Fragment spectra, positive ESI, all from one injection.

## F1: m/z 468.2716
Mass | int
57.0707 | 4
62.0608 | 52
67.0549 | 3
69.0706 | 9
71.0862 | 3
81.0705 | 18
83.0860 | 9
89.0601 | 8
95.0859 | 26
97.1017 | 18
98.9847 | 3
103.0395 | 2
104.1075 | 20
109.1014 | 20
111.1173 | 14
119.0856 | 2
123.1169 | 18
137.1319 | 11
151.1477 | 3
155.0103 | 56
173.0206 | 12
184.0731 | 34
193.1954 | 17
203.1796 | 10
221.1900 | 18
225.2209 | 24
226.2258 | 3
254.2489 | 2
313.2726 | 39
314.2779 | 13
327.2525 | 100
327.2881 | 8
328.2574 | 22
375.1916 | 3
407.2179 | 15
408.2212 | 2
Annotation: Fragments with one fitting formula: 123.1169 C9H15+, 111.1173 C8H15+, 109.1014 C8H13+, 104.1075 C5H14NO+, 97.1017 C7H13+, 95.0859 C7H11+, 89.0601 C4H9O2+, 83.0860 C6H11+, 81.0705 C6H9+, 69.0706 C5H9+, 62.0608 C2H8NO+. tR 13.0 min.

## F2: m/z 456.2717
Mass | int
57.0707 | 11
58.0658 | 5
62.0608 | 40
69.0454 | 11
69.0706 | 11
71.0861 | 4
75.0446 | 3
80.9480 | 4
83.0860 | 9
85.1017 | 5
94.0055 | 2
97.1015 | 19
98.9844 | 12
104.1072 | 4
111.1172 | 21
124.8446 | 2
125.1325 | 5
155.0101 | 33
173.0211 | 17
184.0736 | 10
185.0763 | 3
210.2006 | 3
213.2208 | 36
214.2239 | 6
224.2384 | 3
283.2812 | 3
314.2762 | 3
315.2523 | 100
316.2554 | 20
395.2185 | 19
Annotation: Fragments with one fitting formula: 125.1325 C9H17+, 111.1172 C8H15+, 97.1015 C7H13+, 83.0860 C6H11+, 69.0706 C5H9+, 69.0454 C3H5N2+, 62.0608 C2H8NO+, 58.0658 C3H8N+, 57.0707 C4H9+. tR 13.1 min.

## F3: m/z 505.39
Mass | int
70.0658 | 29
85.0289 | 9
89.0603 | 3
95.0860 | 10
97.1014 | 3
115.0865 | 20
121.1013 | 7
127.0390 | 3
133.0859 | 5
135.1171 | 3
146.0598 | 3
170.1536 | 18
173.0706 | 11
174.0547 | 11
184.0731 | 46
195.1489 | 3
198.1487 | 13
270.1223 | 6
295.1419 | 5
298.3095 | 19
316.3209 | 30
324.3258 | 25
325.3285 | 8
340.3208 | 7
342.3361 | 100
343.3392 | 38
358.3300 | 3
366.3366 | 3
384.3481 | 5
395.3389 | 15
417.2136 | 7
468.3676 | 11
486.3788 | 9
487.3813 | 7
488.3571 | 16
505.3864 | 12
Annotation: Fragments with one fitting formula: 121.1013 C9H13+, 115.0865 C5H11N2O+, 95.0860 C7H11+, 85.0289 C4H5O2+, 70.0658 C4H8N+. tR 13.2 min.

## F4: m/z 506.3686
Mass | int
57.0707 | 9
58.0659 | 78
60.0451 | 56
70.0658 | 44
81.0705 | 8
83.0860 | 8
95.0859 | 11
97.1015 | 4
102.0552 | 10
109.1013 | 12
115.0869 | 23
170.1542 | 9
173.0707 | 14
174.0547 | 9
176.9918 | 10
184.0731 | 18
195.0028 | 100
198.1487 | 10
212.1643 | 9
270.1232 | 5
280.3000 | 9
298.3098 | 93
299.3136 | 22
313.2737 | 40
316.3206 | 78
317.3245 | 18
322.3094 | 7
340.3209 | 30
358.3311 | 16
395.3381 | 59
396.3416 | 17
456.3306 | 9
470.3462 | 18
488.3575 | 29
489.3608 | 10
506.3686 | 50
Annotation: Fragments with one fitting formula: 170.1542 C10H20NO+, 115.0869 C5H11N2O+, 109.1013 C8H13+, 102.0552 C4H8NO2+, 95.0859 C7H11+, 83.0860 C6H11+, 81.0705 C6H9+, 70.0658 C4H8N+, 60.0451 C2H6NO+, 58.0659 C3H8N+. tR 13.0 min.

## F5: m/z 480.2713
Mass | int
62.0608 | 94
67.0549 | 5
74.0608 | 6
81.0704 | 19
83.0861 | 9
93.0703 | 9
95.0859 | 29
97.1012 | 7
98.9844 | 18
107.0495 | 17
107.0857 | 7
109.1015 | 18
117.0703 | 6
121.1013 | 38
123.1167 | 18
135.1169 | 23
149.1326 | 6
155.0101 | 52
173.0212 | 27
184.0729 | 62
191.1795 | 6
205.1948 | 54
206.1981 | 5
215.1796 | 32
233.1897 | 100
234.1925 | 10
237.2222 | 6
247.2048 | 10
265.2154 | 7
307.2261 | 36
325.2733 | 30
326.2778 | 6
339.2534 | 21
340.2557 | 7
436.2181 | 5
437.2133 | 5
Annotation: Fragments with one fitting formula: 149.1326 C11H17+, 135.1169 C10H15+, 123.1167 C9H15+, 121.1013 C9H13+, 117.0703 C9H9+, 109.1015 C8H13+, 107.0857 C8H11+, 107.0495 C7H7O+, 97.1012 C7H13+, 95.0859 C7H11+, 93.0703 C7H9+, 83.0861 C6H11+, 81.0704 C6H9+, 74.0608 C3H8NO+, 67.0549 C5H7+, 62.0608 C2H8NO+. tR 13.3 min.

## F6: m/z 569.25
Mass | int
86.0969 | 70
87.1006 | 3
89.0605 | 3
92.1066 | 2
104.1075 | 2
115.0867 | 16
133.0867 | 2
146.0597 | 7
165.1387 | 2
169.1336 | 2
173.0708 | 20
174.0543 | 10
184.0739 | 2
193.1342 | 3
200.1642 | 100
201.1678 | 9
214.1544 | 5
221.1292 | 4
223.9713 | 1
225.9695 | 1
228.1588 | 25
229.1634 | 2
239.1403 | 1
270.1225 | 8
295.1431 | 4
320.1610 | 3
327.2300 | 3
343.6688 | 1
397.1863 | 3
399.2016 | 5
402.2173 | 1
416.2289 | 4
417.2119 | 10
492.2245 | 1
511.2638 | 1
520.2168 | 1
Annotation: Fragments with one fitting formula: 115.0867 C5H11N2O+, 86.0969 C5H12N+. tR 13.3 min.

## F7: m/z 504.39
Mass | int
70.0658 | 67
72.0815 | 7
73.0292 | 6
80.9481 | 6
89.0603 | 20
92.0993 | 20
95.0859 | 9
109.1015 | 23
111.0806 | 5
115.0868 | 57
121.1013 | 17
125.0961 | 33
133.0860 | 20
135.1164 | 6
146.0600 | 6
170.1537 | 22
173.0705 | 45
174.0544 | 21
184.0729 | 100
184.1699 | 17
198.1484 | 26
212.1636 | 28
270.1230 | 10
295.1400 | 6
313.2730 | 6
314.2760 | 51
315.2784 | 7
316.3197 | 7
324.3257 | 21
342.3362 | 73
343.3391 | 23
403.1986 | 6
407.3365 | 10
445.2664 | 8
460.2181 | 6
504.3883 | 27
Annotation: Fragments with one fitting formula: 133.0860 C6H13O3+, 121.1013 C9H13+, 115.0868 C5H11N2O+, 111.0806 C7H11O+, 109.1015 C8H13+, 95.0859 C7H11+, 89.0603 C4H9O2+, 73.0292 C3H5O2+, 72.0815 C4H10N+, 70.0658 C4H8N+. tR 13.1 min.

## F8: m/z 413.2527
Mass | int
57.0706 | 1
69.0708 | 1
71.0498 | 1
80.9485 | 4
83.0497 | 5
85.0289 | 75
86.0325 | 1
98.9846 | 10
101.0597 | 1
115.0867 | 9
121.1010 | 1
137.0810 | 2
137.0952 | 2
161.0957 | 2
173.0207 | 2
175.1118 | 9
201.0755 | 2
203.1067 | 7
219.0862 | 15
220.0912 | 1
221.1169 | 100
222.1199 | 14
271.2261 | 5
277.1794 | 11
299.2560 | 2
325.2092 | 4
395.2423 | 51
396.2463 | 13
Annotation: Fragments with one fitting formula: 115.0867 C5H11N2O+, 85.0289 C4H5O2+. tR 12.9 min.

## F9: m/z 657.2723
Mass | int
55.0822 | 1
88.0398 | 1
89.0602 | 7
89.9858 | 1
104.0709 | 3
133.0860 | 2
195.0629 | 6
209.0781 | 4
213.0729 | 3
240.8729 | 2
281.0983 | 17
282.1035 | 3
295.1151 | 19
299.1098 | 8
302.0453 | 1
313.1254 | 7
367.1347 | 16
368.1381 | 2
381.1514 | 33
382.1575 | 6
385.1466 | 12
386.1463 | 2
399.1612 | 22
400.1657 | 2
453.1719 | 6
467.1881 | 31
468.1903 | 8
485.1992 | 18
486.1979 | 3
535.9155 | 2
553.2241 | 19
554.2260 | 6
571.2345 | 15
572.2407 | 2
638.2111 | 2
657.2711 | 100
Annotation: Fragments with one fitting formula: 133.0860 C6H13O3+, 104.0709 C4H10NO2+, 89.0602 C4H9O2+. tR 13.3 min.

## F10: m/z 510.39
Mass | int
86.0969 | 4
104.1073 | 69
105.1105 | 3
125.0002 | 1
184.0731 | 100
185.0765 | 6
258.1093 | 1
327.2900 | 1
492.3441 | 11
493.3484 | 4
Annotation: Fragments with one fitting formula: 104.1073 C5H14NO+. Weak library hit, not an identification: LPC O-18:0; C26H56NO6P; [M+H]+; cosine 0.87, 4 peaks. tR 13.3 min.

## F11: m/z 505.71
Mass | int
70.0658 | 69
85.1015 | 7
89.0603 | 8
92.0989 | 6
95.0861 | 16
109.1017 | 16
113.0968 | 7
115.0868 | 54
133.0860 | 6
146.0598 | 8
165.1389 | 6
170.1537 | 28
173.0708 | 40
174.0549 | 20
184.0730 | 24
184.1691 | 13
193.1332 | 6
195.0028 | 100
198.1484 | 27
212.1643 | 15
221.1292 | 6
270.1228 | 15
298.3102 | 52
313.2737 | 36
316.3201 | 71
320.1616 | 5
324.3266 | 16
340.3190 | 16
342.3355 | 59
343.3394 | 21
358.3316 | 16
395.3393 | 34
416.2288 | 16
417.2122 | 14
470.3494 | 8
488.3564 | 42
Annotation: Fragments with one fitting formula: 165.1389 C10H17N2+, 133.0860 C6H13O3+, 115.0868 C5H11N2O+, 113.0968 C7H13O+, 109.1017 C8H13+, 95.0861 C7H11+, 89.0603 C4H9O2+, 85.1015 C6H13+, 70.0658 C4H8N+. tR 13.0 min.

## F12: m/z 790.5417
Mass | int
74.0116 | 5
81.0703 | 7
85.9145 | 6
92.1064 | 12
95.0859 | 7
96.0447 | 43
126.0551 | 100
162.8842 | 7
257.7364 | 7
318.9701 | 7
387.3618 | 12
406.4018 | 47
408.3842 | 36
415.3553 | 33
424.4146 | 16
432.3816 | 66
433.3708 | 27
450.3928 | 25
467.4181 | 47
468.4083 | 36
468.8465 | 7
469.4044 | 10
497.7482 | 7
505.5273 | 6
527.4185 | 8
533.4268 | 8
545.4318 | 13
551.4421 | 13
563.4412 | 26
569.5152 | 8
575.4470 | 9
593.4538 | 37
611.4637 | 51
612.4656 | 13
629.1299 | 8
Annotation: Fragments with one fitting formula: 126.0551 C6H8NO2+, 96.0447 C5H6NO+, 95.0859 C7H11+, 81.0703 C6H9+. tR 12.9 min.

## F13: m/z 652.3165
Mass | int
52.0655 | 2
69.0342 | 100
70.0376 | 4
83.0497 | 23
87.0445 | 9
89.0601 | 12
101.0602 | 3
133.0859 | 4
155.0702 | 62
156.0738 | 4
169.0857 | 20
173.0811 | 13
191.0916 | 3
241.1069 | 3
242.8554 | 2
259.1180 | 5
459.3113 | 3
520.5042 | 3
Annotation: Fragments with one fitting formula: 89.0601 C4H9O2+, 87.0445 C4H7O2+, 83.0497 C5H7O+, 69.0342 C4H5O+. tR 13.3 min.

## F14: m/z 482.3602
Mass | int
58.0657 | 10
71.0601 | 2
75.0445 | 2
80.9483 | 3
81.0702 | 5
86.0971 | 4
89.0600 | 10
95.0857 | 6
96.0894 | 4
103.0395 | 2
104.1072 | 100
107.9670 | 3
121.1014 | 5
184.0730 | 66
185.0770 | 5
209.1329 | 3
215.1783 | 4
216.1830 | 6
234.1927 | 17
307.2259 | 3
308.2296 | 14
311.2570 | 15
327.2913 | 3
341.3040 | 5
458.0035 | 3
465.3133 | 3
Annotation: Fragments with one fitting formula: 104.1072 C5H14NO+, 95.0857 C7H11+, 89.0600 C4H9O2+, 81.0702 C6H9+, 58.0657 C3H8N+. tR 13.0 min.

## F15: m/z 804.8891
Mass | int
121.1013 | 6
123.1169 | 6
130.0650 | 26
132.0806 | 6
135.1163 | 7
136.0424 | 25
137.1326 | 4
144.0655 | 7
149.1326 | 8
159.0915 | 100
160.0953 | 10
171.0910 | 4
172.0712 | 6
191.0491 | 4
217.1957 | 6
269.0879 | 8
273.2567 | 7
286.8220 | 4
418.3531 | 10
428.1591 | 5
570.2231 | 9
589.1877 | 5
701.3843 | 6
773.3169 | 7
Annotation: Fragments with one fitting formula: 149.1326 C11H17+, 144.0655 C6H10NO3+, 132.0806 C9H10N+, 130.0650 C9H8N+, 123.1169 C9H15+, 121.1013 C9H13+. tR 13.3 min.

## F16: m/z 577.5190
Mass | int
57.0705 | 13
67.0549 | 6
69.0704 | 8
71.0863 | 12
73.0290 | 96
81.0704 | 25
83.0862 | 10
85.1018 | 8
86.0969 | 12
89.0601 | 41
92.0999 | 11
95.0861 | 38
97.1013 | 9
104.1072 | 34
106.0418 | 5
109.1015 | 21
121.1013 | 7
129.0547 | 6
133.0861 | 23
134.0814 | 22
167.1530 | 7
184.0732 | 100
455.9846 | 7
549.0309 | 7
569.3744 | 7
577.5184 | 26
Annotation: Fragments with one fitting formula: 134.0814 C5H12NO3+, 133.0861 C6H13O3+, 121.1013 C9H13+, 109.1015 C8H13+, 104.1072 C5H14NO+, 97.1013 C7H13+, 95.0861 C7H11+, 89.0601 C4H9O2+, 86.0969 C5H12N+, 85.1018 C6H13+, 83.0862 C6H11+, 81.0704 C6H9+, 73.0290 C3H5O2+, 71.0863 C5H11+, 69.0704 C5H9+, 67.0549 C5H7+, 57.0705 C4H9+. tR 13.1 min.

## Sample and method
Sample origin: Theonella swinhoei
Mass spectrometer: Q Exactive
Study design: Extracts of Theonella swinhoei (white chemotype) sponges from Israel and Japan were analysed by LC-MS to study production of theonellamide peptides. Runs cover whole sponge, separated cell fractions and different extraction or acquisition settings.
Preparation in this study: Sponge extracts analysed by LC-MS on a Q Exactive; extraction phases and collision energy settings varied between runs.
Study: Theonella swinhoei (white chemotype)
Repository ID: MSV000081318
